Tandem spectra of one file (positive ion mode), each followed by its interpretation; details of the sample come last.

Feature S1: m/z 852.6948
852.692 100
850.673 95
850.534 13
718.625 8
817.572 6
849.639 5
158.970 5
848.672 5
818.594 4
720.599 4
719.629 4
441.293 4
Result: Ion formula probably C47H96N3NaO6P+. This ion alone may not settle the call. Elutes at 648 s.

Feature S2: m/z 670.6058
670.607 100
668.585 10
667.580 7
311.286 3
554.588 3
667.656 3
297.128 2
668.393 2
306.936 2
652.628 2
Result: Ion formula probably C44H80NO3+. This scan alone may not settle the call. Elutes at 680 s.

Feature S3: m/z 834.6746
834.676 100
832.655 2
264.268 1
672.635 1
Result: Ion formula probably C48H93NNaO8+. Elutes at 664 s.

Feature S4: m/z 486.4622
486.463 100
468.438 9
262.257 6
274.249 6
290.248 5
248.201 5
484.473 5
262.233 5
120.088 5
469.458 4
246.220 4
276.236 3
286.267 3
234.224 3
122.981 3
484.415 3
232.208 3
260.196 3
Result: Ion formula probably C33H60NO+. This scan alone may not settle the call. Elutes at 642 s.

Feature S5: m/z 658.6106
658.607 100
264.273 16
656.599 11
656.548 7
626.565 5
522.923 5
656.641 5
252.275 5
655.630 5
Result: Ion formula probably C43H80NO3+. This scan alone may not settle the call. Elutes at 724 s.

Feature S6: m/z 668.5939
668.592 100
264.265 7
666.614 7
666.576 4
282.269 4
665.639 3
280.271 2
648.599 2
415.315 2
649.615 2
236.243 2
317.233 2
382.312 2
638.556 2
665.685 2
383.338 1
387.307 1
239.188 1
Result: Ion formula probably C44H78NO3+. This scan alone may not settle the call. Elutes at 635 s.

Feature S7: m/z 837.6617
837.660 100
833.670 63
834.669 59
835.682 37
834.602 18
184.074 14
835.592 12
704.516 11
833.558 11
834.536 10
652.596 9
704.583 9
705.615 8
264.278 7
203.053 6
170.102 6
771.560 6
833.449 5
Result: Ion formula probably C49H91NO7P+. The selected precursor is its M+1 isotope peak. Elutes at 630 s.

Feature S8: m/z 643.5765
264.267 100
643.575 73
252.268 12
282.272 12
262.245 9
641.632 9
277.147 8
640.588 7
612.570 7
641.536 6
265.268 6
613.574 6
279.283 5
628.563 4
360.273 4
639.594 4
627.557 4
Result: A weak lead: Cer 42:5;O2, C42H75NO3, [M+H]+. The selected precursor is its M+1 isotope peak. Elutes at 643 s.

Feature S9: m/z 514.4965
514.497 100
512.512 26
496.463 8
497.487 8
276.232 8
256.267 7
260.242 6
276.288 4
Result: Ion formula probably C33H65NNaO+. This ion alone may not settle the call. Elutes at 689 s.

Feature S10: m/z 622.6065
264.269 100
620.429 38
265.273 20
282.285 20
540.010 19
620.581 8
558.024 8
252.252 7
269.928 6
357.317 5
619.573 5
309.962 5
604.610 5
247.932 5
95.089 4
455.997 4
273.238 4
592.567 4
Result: Likely the lipid Cer 40:1;O2 (C40H79NO3, [M+H]+). Elutes at 700 s.
Annotated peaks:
- m/z 264.269 C18H34N+
- m/z 592.567 C38H74NO3+ (loss of C2H6)

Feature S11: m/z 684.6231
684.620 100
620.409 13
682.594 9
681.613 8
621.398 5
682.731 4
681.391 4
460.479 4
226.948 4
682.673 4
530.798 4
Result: Ion formula probably C43H83NNaO3+. This ion alone may not settle the call. Elutes at 720 s.

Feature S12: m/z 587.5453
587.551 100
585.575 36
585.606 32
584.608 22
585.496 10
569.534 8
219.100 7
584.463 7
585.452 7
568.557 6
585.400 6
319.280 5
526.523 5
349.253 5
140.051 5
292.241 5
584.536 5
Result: Likely inorganic or metal-containing ion. This scan alone may not settle the call. Elutes at 639 s.

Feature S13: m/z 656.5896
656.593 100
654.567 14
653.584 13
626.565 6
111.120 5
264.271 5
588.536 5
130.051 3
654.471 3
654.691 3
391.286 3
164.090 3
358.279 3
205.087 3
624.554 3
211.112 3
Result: Ion formula probably C41H79NNaO3+. This ion alone may not settle the call. Elutes at 655 s.

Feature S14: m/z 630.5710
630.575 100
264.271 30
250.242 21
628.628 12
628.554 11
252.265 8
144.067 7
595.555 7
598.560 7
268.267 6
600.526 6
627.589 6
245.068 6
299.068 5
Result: Ion formula probably C39H77NNaO3+. This scan alone may not settle the call. Elutes at 661 s.

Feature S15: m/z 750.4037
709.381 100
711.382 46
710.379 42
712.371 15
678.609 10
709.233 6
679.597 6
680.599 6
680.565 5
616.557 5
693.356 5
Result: Formula candidates: C39H60NO13+ 0.12. Elutes at 632 s.

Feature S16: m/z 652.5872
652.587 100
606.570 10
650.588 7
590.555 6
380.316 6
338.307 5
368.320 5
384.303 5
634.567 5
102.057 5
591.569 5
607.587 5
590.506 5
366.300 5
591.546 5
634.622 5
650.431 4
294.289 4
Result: Ion formula probably C40H78NO5+. This scan alone may not settle the call. Elutes at 620 s.
Annotated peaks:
- m/z 102.057 C4H8NO2+
- m/z 338.307 C21H40NO2+
- m/z 366.300 C22H40NO3+
- m/z 368.320 C22H42NO3+
- m/z 380.316 C23H42NO3+
- m/z 590.555 C38H72NO3+ (loss of C2H6O2)
- m/z 591.569 C39H75O3+ (loss of CH3NO2)
- m/z 652.587 C40H78NO5+ precursor

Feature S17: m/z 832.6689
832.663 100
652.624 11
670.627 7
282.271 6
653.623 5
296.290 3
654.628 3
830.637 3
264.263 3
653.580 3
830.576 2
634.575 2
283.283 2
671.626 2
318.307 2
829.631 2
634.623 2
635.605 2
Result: Likely the lipid HexCer 42:2;O2 (C48H91NO8, [M+Na]+). This ion alone may not settle the call. Elutes at 607 s.
Annotated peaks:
- m/z 635.605 C43H80NaO+
- m/z 652.624 C41H82NO4+
- m/z 653.580 C42H78NaO3+
- m/z 832.663 C48H91NNaO8+ precursor

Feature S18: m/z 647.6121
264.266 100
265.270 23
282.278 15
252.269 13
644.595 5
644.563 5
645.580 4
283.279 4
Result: Likely the lipid Cer 42:3;O2 (C42H79NO3, [M+H]+). The selected precursor is its M+1 isotope peak. Elutes at 640 s.

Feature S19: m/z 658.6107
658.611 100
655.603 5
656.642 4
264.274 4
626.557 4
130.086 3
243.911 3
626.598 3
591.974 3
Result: Ion formula probably C43H80NO3+. This scan alone may not settle the call. Elutes at 725 s.

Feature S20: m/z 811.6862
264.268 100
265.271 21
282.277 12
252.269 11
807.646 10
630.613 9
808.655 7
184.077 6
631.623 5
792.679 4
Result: Likely the lipid HexCer 42:2;O2 (C48H91NO8, [M+H]+). The selected precursor is its M+1 isotope peak. Elutes at 613 s.

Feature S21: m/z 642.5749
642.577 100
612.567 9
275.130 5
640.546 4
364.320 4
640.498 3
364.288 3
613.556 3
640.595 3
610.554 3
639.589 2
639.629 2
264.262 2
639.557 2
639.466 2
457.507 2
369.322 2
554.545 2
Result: A weak lead: Cer 42:5;O2, C42H75NO3, [M+H]+. This scan alone may not settle the call. Elutes at 630 s.
Annotated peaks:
- m/z 364.288 C22H38NO3+
- m/z 364.320 C23H42NO2+
- m/z 610.554 C41H72NO2+ (loss of CH4O)
- m/z 612.567 C41H74NO2+ (loss of CH2O)
- m/z 613.556 C41H73O3+ (loss of CH3N)
- m/z 642.577 C42H76NO3+ precursor

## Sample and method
Source given for the study: animalia
Acquired on: maXis
Preparation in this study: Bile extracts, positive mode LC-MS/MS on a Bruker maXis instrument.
Method: positive mode LC-MS/MS, maXis
Material: bile
Project: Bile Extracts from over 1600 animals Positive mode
Keywords: Bile Acids, Animals, Bile Salts
MassIVE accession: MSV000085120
